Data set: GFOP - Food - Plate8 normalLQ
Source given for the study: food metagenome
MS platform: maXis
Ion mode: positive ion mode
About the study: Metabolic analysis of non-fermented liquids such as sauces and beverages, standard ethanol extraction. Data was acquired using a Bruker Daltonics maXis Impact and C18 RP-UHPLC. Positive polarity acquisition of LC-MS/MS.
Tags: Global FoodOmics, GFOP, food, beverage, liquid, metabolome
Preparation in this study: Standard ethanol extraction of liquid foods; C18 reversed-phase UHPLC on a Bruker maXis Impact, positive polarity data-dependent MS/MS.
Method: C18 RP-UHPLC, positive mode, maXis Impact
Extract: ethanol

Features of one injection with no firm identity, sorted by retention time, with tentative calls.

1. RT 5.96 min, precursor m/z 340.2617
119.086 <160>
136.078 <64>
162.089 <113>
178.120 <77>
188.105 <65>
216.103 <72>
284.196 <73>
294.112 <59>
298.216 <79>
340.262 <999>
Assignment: [M+Na]+ of C21H35NO; a weak lead is Amorolfine, CCC(C)(C)c1ccc(CC(C)CN2CC(C)OC(C)C2)cc1 or something close to it.
Structure candidates for C21H35NO [M+Na]+, most likely first: Amorolfine, CCC(C)(C)c1ccc(CC(C)CN2CC(C)OC(C)C2)cc1 (0.33) | something else (0.67)
Peak assignments: 340.262 C21H35NNaO+ precursor | 188.105 C10H15NNaO+ | 178.120 C9H17NNaO+ | 162.089 C8H13NNaO+ | 119.086 C9H11+

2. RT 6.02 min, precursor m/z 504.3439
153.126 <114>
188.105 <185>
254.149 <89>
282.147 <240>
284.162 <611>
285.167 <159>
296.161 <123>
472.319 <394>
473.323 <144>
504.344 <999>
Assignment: Precursor loses CH4O to 472.319. Candidate ion formulas, none certain: C28H46N3O5+ (score 0.52, explains 86%). The first would be C28H45N3O5 as [M+H]+. Assuming C28H46N3O5+: assigned ions: 472.319 C27H42N3O4+, 296.161 C14H22N3O4+, 254.149 C12H20N3O3+. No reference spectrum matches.

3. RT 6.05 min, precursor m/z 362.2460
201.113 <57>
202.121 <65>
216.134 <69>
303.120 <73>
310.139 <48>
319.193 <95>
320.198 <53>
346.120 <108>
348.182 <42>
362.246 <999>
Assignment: Tentative composition C25H32NO+. This scan alone may not settle the call.

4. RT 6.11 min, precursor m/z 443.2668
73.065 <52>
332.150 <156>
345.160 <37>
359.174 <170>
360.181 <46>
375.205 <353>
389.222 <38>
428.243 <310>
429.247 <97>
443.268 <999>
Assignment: Precursor loses C5H8 to 375.205. By mass alone: 73.065 C4H9O+. Formula: undetermined. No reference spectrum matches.

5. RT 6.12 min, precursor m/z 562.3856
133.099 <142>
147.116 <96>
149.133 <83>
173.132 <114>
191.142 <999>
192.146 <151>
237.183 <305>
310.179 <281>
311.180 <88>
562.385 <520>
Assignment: By mass alone: 173.132 C13H17+, 147.116 C11H15+. Formula: undetermined. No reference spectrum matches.

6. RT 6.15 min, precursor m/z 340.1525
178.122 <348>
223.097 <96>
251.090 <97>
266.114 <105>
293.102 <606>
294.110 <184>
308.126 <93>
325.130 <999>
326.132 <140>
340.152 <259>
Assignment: Precursor loses C2H6O to 294.110. Candidate ion formulas, none certain: C13H27NO7P+ (score 0.46, explains 64%). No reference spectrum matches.

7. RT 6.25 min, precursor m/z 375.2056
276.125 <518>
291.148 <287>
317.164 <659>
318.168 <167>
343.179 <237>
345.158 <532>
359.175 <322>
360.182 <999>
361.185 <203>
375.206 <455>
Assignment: Precursor loses CH4O to 343.179. Candidate ion formulas, none certain: C24H27N2O2+ (score 0.19, explains 70%). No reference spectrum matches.

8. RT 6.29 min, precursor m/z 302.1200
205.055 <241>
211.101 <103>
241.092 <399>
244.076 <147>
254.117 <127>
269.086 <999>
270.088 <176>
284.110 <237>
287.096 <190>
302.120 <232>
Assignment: Precursor loses H2O to 284.110, CH4S to 254.117. Candidate ion formulas, none certain: C17H20NO2S+ (score 0.21, explains 56%). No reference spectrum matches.

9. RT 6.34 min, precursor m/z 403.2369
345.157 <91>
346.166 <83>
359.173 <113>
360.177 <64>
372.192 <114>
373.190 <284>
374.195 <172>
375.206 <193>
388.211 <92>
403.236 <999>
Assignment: Precursor loses C2H4 to 375.206. Formula: undetermined. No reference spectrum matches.

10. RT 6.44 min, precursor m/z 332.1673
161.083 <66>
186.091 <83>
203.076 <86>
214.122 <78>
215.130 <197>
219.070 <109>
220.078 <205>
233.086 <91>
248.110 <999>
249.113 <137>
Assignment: Candidate ion formulas, none certain: C19H26NO2S+ (score 0.31, explains 81%). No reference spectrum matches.

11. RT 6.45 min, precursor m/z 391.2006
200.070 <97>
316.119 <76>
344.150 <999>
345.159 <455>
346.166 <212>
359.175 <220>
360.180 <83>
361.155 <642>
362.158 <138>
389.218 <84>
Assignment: Precursor loses CH4O to 359.175, C2H6O to 345.159. Candidate ion formulas, none certain: C24H27N2O3+ (score 0.18, explains 68%). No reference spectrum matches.

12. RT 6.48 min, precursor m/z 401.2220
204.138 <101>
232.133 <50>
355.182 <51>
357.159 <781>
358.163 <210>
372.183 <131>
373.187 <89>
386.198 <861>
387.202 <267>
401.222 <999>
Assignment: Tentative composition C26H29N2O2+.
Peak assignments: 401.222 C26H29N2O2+ precursor | 386.198 C25H26N2O2+• | 372.183 C24H24N2O2+• | 357.159 C23H21N2O2+ | 355.182 C24H23N2O+ | 232.133 C14H18NO2+ | 204.138 C13H18NO+

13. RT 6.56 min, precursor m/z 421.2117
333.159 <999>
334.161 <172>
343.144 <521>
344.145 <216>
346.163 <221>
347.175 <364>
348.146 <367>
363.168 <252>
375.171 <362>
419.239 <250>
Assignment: Tentative composition C25H29N2O4+.
Peak assignments: 375.171 C23H23N2O3+ | 363.168 C22H23N2O3+ | 348.146 C21H20N2O3+• | 347.175 C22H23N2O2+ | 343.144 C22H19N2O2+ | 333.159 C21H21N2O2+

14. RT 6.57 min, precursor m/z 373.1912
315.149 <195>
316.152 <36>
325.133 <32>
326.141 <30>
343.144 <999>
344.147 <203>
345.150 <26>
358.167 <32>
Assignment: Tentative composition C24H25N2O2+.
Peak assignments: 343.144 C22H19N2O2+ | 315.149 C21H19N2O+

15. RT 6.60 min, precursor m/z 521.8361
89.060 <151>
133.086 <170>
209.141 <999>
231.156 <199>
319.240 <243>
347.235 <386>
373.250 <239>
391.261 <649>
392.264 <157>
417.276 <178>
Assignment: By mass alone: 133.086 C6H13O3+, 89.060 C4H9O2+. Possible markers: 133.086 (polyethylene glycol unit), 89.060 (polyethylene glycol unit). Formula: undetermined. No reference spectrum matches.

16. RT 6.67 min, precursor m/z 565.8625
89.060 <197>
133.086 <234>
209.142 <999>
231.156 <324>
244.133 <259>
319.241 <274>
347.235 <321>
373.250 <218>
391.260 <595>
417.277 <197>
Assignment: By mass alone: 133.086 C6H13O3+, 89.060 C4H9O2+. Possible markers: 133.086 (polyethylene glycol unit), 89.060 (polyethylene glycol unit). Formula: undetermined. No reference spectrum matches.

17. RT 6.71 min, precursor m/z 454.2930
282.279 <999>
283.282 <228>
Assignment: [M+H]+ of C21H44NO7P; a weak lead is GPNAE 16:0, CCCCCCCCCCCCCCCC(=O)NCCOP(=O)(O)OCC(O)CO or something close to it. Likely class: Glycerophospholipids.
Structure candidates for C21H44NO7P [M+H]+, most likely first: GPNAE 16:0, CCCCCCCCCCCCCCCC(=O)NCCOP(=O)(O)OCC(O)CO (0.60) | something else (0.40)
Peak assignments: 282.279 C18H36NO+

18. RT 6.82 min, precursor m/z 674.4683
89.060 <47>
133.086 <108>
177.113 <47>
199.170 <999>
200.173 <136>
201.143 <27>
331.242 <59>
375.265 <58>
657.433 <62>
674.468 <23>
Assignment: Likely CCCCCCCCCC(=O)OCCOCCOCCOCCOCCOCCOCCOCCOCCOCCOCCO (C32H64O13, [M+NH4]+). Likely class: Fatty Acyls.
Structure candidates for C32H64O13 [M+NH4]+, most likely first: CCCCCCCCCC(=O)OCCOCCOCCOCCOCCOCCOCCOCCOCCOCCOCCO (0.75) | something else (0.25)
Peak assignments: 674.468 C32H68NO13+ precursor | 331.242 C25H31+ | 199.170 C12H23O2+ from *CCOC(=O)CCCCCCCCC | 177.113 C8H17O4+ from *CCOCCOCCOCCO | 133.086 C6H13O3+ from *CCOCCOCCO | 89.060 C4H9O2+ from *CCOCCO

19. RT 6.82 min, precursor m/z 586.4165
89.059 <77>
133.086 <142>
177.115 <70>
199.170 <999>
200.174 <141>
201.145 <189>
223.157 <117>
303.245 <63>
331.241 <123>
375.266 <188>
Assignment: Tentative composition C28H60NO11+.
Peak assignments: 223.157 C13H21NO2+• | 199.170 C12H23O2+ | 133.086 C6H13O3+ | 89.059 C4H9O2+

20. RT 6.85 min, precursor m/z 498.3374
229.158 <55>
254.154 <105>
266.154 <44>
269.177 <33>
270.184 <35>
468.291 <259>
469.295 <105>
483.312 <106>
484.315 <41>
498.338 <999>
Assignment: Candidate ion formulas, none certain: C34H44NO2+ (score 0.52, explains 85%). The first would be C34H43NO2 as [M+H]+. Assuming C34H44NO2+: peaks explained: 468.291 C32H38NO2+, 270.184 C18H24NO+, 266.154 C18H20NO+, 254.154 C17H20NO+, 229.158 C16H21O+. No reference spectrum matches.

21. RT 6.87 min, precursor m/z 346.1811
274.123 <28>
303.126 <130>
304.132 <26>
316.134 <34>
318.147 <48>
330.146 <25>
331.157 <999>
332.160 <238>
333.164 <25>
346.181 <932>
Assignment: Candidate ion formulas, none certain: C23H24NO2+ (score 0.85, explains 65%). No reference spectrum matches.

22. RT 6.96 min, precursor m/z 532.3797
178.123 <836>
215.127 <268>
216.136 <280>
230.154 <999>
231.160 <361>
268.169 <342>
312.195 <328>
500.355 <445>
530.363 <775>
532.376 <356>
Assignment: Precursor loses CH4O to 500.355. Formula: undetermined. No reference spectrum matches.

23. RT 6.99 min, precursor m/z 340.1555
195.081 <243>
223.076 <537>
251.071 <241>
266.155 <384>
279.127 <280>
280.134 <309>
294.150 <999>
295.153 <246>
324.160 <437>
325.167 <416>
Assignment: Tentative composition C20H22NO4+.
Peak assignments: 294.150 C19H20NO2+ | 280.134 C18H18NO2+ | 266.155 C18H20NO+ | 251.071 C16H11O3+ | 223.076 C15H11O2+ | 195.081 C14H11O+

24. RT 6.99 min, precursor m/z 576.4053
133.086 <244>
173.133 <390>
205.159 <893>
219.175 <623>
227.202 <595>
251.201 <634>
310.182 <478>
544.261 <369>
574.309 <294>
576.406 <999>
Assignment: By mass alone: 173.133 C13H17+. Formula: undetermined. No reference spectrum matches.

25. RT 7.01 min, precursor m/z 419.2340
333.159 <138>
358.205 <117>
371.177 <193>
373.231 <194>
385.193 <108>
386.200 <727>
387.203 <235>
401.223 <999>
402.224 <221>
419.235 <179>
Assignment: Ion C26H31N2O3+, likely [M+H]+ of C26H30N2O3; structure open.
Peak assignments: 419.235 C26H31N2O3+ precursor | 401.223 C26H29N2O2+ | 386.200 C25H26N2O2+• | 385.193 C25H25N2O2+ | 371.177 C24H23N2O2+ | 358.205 C24H26N2O+• | 333.159 C21H21N2O2+

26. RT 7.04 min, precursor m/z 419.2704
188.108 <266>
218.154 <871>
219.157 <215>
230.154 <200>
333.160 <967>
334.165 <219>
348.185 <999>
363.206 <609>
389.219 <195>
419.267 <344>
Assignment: Tentative composition C27H35N2O2+.
Peak assignments: 419.267 C27H35N2O2+ precursor | 363.206 C23H27N2O2+ | 348.185 C22H24N2O2+• | 333.160 C21H21N2O2+ | 230.154 C15H20NO+ | 218.154 C14H20NO+

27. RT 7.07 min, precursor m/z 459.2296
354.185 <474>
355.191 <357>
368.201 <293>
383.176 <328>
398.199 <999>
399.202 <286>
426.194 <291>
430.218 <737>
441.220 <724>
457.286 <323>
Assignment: Precursor loses H2O to 441.220. Formula: undetermined. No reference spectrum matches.

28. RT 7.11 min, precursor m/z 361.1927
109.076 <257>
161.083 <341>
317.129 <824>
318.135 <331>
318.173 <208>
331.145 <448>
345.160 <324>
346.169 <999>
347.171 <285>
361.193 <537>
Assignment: By mass alone: 109.076 C6H9N2+. Candidate ion formulas, none certain: C23H25N2O2+ (score 0.14, explains 95%). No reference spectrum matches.

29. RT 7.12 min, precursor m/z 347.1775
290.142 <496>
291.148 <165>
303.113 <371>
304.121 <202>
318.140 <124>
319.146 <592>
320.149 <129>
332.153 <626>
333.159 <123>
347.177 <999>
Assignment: Precursor loses C2H4 to 319.146. Candidate ion formulas, none certain: C22H23N2O2+ (score 0.09, explains 64%); C20H28O3P+ (score 0.09, explains 62%). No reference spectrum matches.

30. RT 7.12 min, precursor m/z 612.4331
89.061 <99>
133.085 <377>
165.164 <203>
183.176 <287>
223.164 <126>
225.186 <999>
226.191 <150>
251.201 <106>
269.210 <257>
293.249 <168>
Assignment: By mass alone: 165.164 C12H21+. Formula: undetermined. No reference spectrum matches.

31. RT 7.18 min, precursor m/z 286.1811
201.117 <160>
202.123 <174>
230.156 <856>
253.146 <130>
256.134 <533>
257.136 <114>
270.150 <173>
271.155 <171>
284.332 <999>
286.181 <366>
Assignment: Tentative composition C18H24NO2+.

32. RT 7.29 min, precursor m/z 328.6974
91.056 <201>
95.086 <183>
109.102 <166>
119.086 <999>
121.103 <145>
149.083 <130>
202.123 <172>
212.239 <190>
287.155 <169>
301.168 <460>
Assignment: By mass alone: 119.086 C9H11+, 95.086 C7H11+. Formula: undetermined. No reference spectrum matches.

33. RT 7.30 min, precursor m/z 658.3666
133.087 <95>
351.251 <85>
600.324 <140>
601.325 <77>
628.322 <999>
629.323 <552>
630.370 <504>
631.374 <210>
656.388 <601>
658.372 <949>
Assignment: Precursor loses CO to 630.370. By mass alone: 133.087 C6H13O3+. Formula: undetermined. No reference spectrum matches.

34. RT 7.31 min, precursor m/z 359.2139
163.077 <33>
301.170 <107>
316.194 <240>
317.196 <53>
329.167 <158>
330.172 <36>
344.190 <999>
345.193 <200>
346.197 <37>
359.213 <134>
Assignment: Candidate ion formulas, none certain: C23H32ClO+ (score 0.09, explains 54%). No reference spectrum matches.
